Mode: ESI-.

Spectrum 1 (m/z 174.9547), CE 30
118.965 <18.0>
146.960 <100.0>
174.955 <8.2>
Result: Likely calcium adduct ion: CaC3H3O6-. (p = 0.89). Observed at 11.0 min.

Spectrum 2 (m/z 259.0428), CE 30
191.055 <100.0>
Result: [M-H+HCOONa]- of C7H12O6, probably Quinic acid, O=C(O)C1(O)CC(O)C(O)C(O)C1. Class: Organooxygen compounds. This ion alone may not settle the call. (p = 0.80). Observed at 11.0 min.
Peak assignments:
- 191.055 C7H11O6- quinate

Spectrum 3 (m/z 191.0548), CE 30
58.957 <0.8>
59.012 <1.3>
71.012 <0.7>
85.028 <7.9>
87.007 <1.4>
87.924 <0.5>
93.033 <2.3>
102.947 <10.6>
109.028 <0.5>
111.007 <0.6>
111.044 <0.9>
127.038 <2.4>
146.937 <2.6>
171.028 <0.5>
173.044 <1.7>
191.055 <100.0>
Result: Composition C7H11O6-; not identified further. Class: Organooxygen compounds. (p = 1.00). Observed at 11.0 min.
Peak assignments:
- 191.055 precursor
- 173.044 C7H9O5- (H2O lost)
- 127.038 C6H7O3- (CH2O2 + H2O lost)
- 111.044 C6H7O2- (CH4O4 lost)
- 111.007 C5H3O3- (C2H8O3 lost)
- 109.028 C6H5O2- (CH6O4 lost)
- 93.033 C6H5O- (CH6O5 lost)
- 87.007 C3H3O3-
- 85.028 C4H5O2-

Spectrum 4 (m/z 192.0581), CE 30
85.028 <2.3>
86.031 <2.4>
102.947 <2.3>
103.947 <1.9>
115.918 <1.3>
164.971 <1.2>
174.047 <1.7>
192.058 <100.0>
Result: Tentative composition C7H11O6-. What was isolated is the M+1 isotope of that ion. Observed at 11.0 min.

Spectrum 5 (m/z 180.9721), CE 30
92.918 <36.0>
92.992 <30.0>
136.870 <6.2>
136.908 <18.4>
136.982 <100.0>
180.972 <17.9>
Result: Reads as inorganic or metal-containing ion. (p = 0.80). Observed at 11.0 min.

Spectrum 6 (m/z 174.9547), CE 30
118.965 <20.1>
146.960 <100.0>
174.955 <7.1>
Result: Likely calcium adduct ion: CaC3H3O6-. (p = 0.89). Observed at 11.0 min.

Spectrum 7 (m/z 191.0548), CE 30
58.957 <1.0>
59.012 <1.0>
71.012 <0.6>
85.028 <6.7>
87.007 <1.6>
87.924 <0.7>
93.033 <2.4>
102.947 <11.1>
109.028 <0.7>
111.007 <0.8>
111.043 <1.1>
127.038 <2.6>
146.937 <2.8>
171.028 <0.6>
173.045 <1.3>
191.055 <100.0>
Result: Composition C7H11O6-; not identified further. Observed at 11.1 min.

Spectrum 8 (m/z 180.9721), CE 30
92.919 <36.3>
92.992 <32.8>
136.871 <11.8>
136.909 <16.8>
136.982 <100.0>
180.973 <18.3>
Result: Reads as inorganic or metal-containing ion. (p = 0.80). Observed at 11.1 min.

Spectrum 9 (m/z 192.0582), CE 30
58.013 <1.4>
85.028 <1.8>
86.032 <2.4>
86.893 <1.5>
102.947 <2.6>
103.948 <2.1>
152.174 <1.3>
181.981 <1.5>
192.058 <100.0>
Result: Tentative composition C7H11O6-. What was isolated is the M+1 isotope of that ion. Observed at 11.1 min.

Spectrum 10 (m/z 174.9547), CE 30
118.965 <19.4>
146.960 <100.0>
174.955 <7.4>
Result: Likely calcium adduct ion: CaC3H3O6-. (p = 0.89). Observed at 11.1 min.

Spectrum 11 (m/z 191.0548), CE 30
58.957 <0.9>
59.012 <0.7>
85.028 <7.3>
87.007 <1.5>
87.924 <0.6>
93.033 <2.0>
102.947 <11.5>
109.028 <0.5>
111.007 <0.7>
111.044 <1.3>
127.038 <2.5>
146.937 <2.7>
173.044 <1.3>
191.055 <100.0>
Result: Composition C7H11O6-; not identified further. Class: Organooxygen compounds. (p = 1.00). Observed at 11.1 min.
Peak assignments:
- 191.055 precursor
- 173.044 C7H9O5- (H2O lost)
- 127.038 C6H7O3- (CH2O2 + H2O lost)
- 111.044 C6H7O2- (CH4O4 lost)
- 111.007 C5H3O3- (C2H8O3 lost)
- 109.028 C6H5O2- (CH6O4 lost)
- 93.033 C6H5O- (CH6O5 lost)
- 87.007 C3H3O3-
- 85.028 C4H5O2-
- 59.012 C2H3O2-

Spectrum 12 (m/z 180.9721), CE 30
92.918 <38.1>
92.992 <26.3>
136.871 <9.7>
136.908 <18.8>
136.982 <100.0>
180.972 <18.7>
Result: Reads as inorganic or metal-containing ion. (p = 0.80). Observed at 11.1 min.

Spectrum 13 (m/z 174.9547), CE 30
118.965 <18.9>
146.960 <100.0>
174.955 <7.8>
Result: Likely calcium adduct ion: CaC3H3O6-. (p = 0.89). Observed at 11.2 min.

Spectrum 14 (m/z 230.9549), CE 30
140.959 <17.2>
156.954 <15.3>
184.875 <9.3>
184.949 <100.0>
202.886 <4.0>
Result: Reads as inorganic or metal-containing ion. (p = 0.80). Observed at 11.2 min.

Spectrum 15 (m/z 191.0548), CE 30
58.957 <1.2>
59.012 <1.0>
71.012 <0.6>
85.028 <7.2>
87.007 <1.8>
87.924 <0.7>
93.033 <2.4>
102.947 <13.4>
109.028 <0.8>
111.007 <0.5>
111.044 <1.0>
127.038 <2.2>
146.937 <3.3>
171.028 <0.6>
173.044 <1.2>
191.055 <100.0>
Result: Composition C7H11O6-; not identified further. Observed at 11.2 min.

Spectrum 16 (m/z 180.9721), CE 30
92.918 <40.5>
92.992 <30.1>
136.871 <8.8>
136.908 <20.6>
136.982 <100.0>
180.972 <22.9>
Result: Reads as inorganic or metal-containing ion. (p = 0.80). Observed at 11.2 min.

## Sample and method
Source: Homo sapiens
MS platform: Thermo Q Exactive Plus Orbitrap
Material: jejunum lumen supernatant
Method: HILIC, negative mode
Time: time point 15
This injection: factor: Time point 15
Title: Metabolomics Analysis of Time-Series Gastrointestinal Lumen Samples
